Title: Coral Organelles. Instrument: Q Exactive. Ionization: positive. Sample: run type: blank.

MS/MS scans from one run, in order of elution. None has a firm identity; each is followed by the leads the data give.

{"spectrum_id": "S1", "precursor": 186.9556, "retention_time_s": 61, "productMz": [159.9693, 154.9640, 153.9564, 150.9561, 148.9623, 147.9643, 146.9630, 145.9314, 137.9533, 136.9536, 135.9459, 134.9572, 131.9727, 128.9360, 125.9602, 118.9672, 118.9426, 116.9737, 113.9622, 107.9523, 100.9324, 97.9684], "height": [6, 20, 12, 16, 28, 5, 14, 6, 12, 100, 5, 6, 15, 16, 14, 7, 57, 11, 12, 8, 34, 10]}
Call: Reads as inorganic or metal-containing ion.

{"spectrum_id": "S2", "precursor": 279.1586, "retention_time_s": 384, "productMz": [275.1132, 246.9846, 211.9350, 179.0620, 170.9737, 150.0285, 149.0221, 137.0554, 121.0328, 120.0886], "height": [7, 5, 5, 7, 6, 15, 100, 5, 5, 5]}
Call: Ion formula probably C16H23O4+.

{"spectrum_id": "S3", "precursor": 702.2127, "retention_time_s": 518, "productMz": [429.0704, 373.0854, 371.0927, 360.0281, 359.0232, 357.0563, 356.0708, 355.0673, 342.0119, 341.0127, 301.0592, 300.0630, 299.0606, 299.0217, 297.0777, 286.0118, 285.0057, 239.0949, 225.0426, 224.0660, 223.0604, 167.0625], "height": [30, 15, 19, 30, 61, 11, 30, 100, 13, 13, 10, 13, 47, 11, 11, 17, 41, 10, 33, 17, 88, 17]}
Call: Reads as siloxane background ion.

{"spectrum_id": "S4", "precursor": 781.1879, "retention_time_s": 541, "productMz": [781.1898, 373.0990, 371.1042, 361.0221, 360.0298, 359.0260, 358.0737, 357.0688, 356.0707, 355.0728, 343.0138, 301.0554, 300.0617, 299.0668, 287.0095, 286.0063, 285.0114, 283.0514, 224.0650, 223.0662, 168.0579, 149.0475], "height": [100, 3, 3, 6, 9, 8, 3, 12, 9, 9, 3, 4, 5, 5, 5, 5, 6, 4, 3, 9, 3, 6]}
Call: Reads as siloxane background ion. A better scan would help confirm this.

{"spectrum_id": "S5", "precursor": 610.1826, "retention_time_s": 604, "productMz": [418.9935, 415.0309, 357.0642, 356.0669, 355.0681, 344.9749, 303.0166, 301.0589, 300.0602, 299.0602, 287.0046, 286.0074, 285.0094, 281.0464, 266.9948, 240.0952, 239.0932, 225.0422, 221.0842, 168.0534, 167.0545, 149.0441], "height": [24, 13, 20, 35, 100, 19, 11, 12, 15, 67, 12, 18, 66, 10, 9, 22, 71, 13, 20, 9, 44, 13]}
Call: Reads as siloxane background ion.

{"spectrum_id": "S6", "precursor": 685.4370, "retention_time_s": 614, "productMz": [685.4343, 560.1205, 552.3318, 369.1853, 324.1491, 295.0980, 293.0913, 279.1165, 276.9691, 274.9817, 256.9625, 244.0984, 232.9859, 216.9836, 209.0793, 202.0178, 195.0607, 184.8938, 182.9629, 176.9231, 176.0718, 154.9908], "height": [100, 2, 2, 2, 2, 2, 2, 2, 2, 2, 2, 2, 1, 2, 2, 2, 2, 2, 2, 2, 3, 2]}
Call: Ion formula C42H63NaO4P+; adduct and structure open. Another ion of the same compound would help confirm this.

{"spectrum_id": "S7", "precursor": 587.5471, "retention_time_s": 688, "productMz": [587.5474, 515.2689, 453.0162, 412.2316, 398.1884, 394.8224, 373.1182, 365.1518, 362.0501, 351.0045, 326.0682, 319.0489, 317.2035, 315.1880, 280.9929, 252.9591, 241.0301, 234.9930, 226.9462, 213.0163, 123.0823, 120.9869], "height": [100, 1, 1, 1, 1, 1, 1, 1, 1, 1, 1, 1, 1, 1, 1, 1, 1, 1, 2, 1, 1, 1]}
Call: Ion formula probably C36H72N2NaO2+. Another ion of the same compound would help confirm this.

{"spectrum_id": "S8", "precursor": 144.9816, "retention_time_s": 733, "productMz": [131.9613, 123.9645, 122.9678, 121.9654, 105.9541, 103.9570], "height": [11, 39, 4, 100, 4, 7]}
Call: Reads as inorganic or metal-containing ion.

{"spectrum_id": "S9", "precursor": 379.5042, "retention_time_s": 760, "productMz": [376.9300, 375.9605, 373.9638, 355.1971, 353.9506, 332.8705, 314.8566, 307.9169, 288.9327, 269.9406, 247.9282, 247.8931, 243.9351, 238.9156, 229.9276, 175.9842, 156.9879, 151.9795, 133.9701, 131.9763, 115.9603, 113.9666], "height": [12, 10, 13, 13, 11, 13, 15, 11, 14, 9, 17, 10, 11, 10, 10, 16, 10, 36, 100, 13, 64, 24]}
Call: Reads as inorganic or metal-containing ion.

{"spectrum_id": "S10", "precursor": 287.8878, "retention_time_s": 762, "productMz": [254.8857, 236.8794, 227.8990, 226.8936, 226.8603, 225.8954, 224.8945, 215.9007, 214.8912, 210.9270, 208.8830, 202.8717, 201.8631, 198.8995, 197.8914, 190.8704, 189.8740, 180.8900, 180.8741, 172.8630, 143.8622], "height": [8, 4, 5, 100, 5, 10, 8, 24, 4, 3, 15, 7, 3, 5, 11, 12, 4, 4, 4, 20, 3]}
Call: Reads as inorganic or metal-containing ion.

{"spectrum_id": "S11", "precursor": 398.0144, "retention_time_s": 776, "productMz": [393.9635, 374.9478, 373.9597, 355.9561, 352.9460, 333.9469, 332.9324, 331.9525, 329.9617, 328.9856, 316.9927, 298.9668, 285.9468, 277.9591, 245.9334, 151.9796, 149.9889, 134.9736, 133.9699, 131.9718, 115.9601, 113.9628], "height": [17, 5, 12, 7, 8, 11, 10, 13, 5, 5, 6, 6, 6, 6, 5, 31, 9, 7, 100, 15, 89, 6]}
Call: Reads as inorganic or metal-containing ion.

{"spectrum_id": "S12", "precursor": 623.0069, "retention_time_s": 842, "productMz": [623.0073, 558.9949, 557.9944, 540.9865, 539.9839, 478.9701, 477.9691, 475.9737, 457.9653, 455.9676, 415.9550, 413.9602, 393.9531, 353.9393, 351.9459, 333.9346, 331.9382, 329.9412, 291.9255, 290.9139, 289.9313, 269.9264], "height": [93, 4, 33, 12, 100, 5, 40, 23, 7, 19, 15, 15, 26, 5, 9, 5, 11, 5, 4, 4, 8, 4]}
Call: Reads as inorganic or metal-containing ion.
